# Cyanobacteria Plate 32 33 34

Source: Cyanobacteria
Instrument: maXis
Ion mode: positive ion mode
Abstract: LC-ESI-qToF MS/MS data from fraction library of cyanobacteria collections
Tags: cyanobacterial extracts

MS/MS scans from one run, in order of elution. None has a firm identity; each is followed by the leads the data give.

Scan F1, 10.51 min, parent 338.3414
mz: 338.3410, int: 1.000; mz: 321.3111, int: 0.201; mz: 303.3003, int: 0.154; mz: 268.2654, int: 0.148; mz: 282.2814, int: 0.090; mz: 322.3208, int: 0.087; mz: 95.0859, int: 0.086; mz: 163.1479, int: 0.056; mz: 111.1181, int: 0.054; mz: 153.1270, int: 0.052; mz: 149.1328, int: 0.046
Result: Composition C22H44NO+; not identified further. This scan alone may not settle the call.

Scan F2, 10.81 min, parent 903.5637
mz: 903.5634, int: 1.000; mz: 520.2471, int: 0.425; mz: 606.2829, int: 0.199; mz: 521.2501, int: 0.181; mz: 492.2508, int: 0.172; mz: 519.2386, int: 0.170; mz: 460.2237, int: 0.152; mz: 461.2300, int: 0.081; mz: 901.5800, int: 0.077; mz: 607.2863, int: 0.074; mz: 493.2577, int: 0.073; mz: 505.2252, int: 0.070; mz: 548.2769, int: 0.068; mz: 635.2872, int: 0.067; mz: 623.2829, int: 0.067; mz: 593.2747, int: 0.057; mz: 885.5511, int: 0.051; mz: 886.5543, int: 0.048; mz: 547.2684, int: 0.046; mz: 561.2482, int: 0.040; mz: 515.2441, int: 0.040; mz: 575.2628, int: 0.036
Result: Tentative composition C55H75N4O7+. Likely class: Tetrapyrroles and derivatives. This scan alone may not settle the call. Estimated probability 0.77.
Annotated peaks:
  903.5634 = precursor
  886.5543 = C55H74N4O6+•
  885.5511 = C55H73N4O6+ loss of H2O
  635.2872 = C37H39N4O6+
  623.2829 = C36H39N4O6+
  606.2829 = C38H40NO6+
  593.2747 = C35H37N4O5+
  575.2628 = C35H35N4O4+
  561.2482 = C34H33N4O4+

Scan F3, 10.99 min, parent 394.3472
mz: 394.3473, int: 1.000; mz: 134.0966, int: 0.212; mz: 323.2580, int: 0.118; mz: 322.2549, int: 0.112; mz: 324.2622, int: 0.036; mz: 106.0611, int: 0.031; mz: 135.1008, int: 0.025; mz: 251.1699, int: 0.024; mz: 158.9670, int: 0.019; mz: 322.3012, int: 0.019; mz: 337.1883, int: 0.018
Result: [M+H]+ of C28H43N; best candidate, uncertain: DODPA, CC(C)(C)CC(C)(C)c1ccc(Nc2ccc(C(C)(C)CC(C)(C)C)cc2)cc1. Likely class: Benzene and substituted derivatives. This scan alone may not settle the call. Estimated probability 0.55.
Structure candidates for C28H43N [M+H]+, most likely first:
  DODPA, CC(C)(C)CC(C)(C)c1ccc(Nc2ccc(C(C)(C)CC(C)(C)C)cc2)cc1 0.55
  CCC(C)CC(C)(C)c1ccc(Nc2ccc(C(C)(C)CC(C)(C)C)cc2)cc1 0.13
  CC(C)CCC(C)(C)c1ccc(Nc2ccc(C(C)(C)CC(C)(C)C)cc2)cc1 0.03
  other 0.29
Annotated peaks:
  394.3473 = precursor
  322.2549 = C23H32N+ loss of C5H12
  134.0966 = C9H12N+

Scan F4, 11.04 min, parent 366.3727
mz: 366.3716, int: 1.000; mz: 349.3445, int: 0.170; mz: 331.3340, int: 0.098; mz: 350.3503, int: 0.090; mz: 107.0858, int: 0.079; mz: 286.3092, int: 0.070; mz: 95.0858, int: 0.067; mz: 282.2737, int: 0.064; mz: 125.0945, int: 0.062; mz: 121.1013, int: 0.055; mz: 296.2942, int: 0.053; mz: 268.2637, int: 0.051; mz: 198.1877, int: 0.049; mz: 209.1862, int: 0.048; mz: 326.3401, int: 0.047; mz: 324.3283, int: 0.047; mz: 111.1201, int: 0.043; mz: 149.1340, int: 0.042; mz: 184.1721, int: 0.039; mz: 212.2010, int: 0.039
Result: Probably FA 24:1 amide, C24H47NO, as [M+H]+. Estimated probability 0.74.
Annotated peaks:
  366.3716 = precursor
  349.3445 = C24H45O+ loss of NH3
  331.3340 = C24H43+ loss of H2O + NH3
  326.3401 = C21H44NO+ loss of C3H4
  296.2942 = C19H38NO+ loss of C5H10
  286.3092 = C18H40NO+ loss of C6H8
  268.2637 = C17H34NO+ loss of C7H14
  212.2010 = C13H26NO+
  121.1013 = C9H13+
  107.0858 = C8H11+
  95.0858 = C7H11+

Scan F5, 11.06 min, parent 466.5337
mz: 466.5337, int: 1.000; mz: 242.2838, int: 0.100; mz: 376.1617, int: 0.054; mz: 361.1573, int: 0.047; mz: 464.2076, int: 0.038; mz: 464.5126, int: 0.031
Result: Tentative composition C32H68N+.

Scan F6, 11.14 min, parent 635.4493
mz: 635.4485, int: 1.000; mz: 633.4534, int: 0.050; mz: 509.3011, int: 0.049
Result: Composition C35H64NaO8+; not identified further. This scan alone may not settle the call.

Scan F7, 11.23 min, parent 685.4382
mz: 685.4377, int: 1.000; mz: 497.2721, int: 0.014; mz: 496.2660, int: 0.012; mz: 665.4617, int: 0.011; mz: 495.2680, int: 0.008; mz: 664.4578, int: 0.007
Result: Tentative composition C42H63NaO4P+. Another ion of the same compound would help confirm this.

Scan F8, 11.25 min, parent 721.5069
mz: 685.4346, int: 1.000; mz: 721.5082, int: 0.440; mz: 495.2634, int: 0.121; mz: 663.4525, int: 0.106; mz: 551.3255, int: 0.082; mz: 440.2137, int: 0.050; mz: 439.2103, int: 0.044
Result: Tentative composition C44H70N2O4P+. Another ion of the same compound would help confirm this. Some main peaks are unassigned, so the spectrum may be mixed.

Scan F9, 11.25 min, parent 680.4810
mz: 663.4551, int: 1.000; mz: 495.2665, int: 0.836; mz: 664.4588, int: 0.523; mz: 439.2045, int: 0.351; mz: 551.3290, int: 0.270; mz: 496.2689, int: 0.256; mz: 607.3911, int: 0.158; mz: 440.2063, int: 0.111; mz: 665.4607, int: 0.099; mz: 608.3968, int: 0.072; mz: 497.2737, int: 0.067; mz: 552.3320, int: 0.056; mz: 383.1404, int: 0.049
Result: [M+NH4]+ of C42H63O4P, probably Tris(2,4-di-tert-butylphenyl)phosphate, CC(C)(C)c1ccc(OP(=O)(Oc2ccc(C(C)(C)C)cc2C(C)(C)C)Oc2ccc(C(C)(C)C)cc2C(C)(C)C)c(C(C)(C)C)c1. Likely class: Organic phosphoric acids and derivatives. Estimated probability 0.78.
Structure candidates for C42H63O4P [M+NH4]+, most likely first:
  Tris(2,4-di-tert-butylphenyl)phosphate, CC(C)(C)c1ccc(OP(=O)(Oc2ccc(C(C)(C)C)cc2C(C)(C)C)Oc2ccc(C(C)(C)C)cc2C(C)(C)C)c(C(C)(C)C)c1 0.78
  other 0.22
Annotated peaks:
  664.4588 = C42H65O4P+•
  663.4551 = C42H64O4P+ loss of NH3
  607.3911 = C38H56O4P+ loss of C4H11N
  551.3290 = C34H48O4P+
  495.2665 = C30H40O4P+
  439.2045 = C26H32O4P+
  383.1404 = C22H24O4P+

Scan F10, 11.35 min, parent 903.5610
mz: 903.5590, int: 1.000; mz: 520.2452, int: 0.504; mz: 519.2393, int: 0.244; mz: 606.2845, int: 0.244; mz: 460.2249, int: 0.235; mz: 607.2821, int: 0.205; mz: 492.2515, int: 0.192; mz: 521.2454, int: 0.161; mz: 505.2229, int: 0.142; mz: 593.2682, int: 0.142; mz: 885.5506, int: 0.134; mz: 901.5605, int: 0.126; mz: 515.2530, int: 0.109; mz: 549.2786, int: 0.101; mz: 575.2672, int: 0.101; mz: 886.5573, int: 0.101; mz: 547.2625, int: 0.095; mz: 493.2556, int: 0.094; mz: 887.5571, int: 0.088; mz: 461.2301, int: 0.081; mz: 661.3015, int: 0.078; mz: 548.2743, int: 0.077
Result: [M+H]+ of C55H74N4O7; a weak lead is C=Cc1c(C)c2cc3nc(c4c5nc(cc6[nH]c(cc1[nH]2)c(C)c6CC)C(C)=C5C(=O)OC4(O)C(=O)OC)C(CCC(=O)OCC=C(C)CCCC(C)CCCC(C)CCCC(C)C)C3C or something close to it. This scan alone may not settle the call. Estimated probability 0.54.
Structure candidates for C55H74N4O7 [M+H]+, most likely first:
  C=Cc1c(C)c2cc3nc(c4c5nc(cc6[nH]c(cc1[nH]2)c(C)c6CC)C(C)=C5C(=O)OC4(O)C(=O)OC)C(CCC(=O)OCC=C(C)CCCC(C)CCCC(C)CCCC(C)C)C3C 0.54
  other 0.46
Annotated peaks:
  903.5590 = precursor
  886.5573 = C55H74N4O6+•
  885.5506 = C55H73N4O6+ loss of H2O
  661.3015 = C39H41N4O6+
  607.2821 = C37H39N2O6+
  606.2845 = C38H40NO6+
  593.2682 = C36H37N2O6+
  575.2672 = C35H35N4O4+
  548.2743 = C31H38N3O6+
  547.2625 = C35H35N2O4+
  521.2454 = C33H33N2O4+

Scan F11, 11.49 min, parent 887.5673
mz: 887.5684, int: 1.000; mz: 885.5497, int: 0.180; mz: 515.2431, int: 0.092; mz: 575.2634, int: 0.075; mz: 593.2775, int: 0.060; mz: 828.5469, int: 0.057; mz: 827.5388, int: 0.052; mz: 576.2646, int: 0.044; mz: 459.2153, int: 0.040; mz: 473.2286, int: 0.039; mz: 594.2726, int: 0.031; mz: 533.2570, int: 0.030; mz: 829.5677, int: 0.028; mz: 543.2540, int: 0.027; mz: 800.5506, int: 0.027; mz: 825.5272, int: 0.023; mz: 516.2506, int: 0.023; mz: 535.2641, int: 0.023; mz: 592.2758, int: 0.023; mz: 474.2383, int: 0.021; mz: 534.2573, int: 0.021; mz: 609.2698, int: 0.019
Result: Tentative composition C55H75N4O6+. This scan alone may not settle the call. Estimated probability 0.73.
Annotated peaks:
  887.5684 = precursor
  829.5677 = C53H73N4O4+ loss of C2H2O2
  828.5469 = C54H72N2O5+•
  827.5388 = C54H71N2O5+ loss of CH4N2O
  825.5272 = C53H69N4O4+ loss of C2H6O2
  800.5506 = C53H72N2O4+•
  609.2698 = C35H37N4O6+
  594.2726 = C36H38N2O6+•
  593.2775 = C35H37N4O5+
  576.2646 = C36H36N2O5+•
  575.2634 = C35H35N4O4+
  543.2540 = C37H35O4+
  535.2641 = C30H37N3O6+•
  534.2573 = C30H36N3O6+
  533.2570 = C33H33N4O3+
  474.2383 = C28H32N3O4+
  473.2286 = C37H29+

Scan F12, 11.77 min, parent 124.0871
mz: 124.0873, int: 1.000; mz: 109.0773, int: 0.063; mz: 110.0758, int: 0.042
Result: Composition C6H10N3+; not identified further. This scan alone may not settle the call.

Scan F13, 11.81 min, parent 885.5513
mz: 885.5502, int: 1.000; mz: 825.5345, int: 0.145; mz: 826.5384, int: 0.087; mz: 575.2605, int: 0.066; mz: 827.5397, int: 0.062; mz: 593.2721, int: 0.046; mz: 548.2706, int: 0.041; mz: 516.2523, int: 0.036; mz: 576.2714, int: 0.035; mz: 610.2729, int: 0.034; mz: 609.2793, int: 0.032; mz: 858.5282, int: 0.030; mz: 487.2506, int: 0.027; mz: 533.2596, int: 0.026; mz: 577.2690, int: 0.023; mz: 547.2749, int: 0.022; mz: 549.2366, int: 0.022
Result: Tentative composition C55H73N4O6+. The call may need more than this one scan. Estimated probability 0.51.
Structure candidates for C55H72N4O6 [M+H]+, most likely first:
  Pheophytin-b, C=Cc1c(C)c2cc3nc(c4c5[nH]c(cc6nc(cc1[nH]2)C(C=O)=C6CC)c(C)c5C(=O)C4C(=O)OC)C(CCC(=O)OCC=C(C)CCCC(C)CCCC(C)CCCC(C)C)C3C 0.08
  C=CC1=C(C)C2=NC1=CC1=NC(=CC3=NC4=C(C5=NC(=C2)C(C)C5CCC(=O)OCC=C(C)CCCC(C)CCCC(C)CCCC(C)C)C(O)(C(=O)OC)C(=O)C4=C3C)C(CC)=C1C 0.04
  CCC1=C(C)c2cc3[nH]c(cc4nc(c5c6[nH]c(cc1n2)c(C)c6C(O)=C5C(=O)OC)C(CCC(=O)OCC=C(C)CCCC(C)CCCC(C)CCCC(C)C)=C4C)c(C)c3C(C)=O 0.03
  other 0.85
Annotated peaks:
  885.5502 = precursor
  858.5282 = C53H70N4O6+•
  827.5397 = C54H71N2O5+ loss of CH2N2O
  825.5345 = C53H69N4O4+ loss of C2H4O2
  610.2729 = C41H38O5+•
  609.2793 = C36H39N3O6+•
  593.2721 = C35H37N4O5+
  577.2690 = C36H37N2O5+
  576.2714 = C37H38NO5+
  549.2366 = C34H33N2O5+
  548.2706 = C40H36O2+•
  547.2749 = C36H37NO4+•

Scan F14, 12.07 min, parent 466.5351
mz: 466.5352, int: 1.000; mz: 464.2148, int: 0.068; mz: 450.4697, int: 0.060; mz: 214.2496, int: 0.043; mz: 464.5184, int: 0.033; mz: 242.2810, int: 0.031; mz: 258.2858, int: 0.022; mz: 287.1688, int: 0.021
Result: Tentative composition C32H68N+.

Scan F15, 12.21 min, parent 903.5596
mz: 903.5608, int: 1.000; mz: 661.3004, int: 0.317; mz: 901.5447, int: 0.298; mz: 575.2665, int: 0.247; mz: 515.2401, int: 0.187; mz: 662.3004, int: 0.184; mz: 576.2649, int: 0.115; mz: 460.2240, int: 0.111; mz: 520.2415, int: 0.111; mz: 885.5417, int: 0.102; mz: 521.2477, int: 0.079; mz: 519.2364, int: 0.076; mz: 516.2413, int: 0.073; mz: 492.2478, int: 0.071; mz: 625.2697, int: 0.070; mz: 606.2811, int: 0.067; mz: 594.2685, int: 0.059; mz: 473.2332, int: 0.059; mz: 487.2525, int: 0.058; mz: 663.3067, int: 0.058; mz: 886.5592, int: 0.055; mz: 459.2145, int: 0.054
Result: Tentative composition C55H75N4O7+. This scan alone may not settle the call. Estimated probability 0.76.
Structure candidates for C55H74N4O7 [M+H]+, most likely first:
  C=Cc1c(C)c2cc3nc(c4c5nc(cc6[nH]c(cc1[nH]2)c(C)c6CC)C(C)=C5C(=O)OC4(O)C(=O)OC)C(CCC(=O)OCC=C(C)CCCC(C)CCCC(C)CCCC(C)C)C3C 0.16
  other 0.84
Annotated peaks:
  903.5608 = precursor
  886.5592 = C55H74N4O6+•
  662.3004 = C40H42N2O7+•
  661.3004 = C39H41N4O6+
  606.2811 = C38H40NO6+
  594.2685 = C36H38N2O6+•
  576.2649 = C36H36N2O5+•
  575.2665 = C35H35N4O4+
  520.2415 = C29H34N3O6+
  515.2401 = C32H35O6+
  492.2478 = C28H34N3O5+
  487.2525 = C25H35N4O6+

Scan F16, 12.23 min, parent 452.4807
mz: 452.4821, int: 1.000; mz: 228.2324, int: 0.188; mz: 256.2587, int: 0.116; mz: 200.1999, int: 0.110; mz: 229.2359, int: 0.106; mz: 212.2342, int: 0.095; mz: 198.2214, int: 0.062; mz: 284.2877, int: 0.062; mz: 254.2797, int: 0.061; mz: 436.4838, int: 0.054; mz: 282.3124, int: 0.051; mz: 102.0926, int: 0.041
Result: Ion C30H62NO+, likely [M+H]+ of C30H61NO; structure open.

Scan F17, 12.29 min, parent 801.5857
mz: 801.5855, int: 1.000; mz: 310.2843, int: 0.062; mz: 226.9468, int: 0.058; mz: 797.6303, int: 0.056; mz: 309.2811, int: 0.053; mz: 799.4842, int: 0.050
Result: Tentative composition C46H82NaO9+. Another ion of the same compound would help confirm this.

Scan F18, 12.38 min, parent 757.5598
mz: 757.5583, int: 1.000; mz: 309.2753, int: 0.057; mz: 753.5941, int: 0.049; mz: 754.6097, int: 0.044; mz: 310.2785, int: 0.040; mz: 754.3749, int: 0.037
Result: Composition C44H78NaO8+; not identified further. Another ion of the same compound would help confirm this.
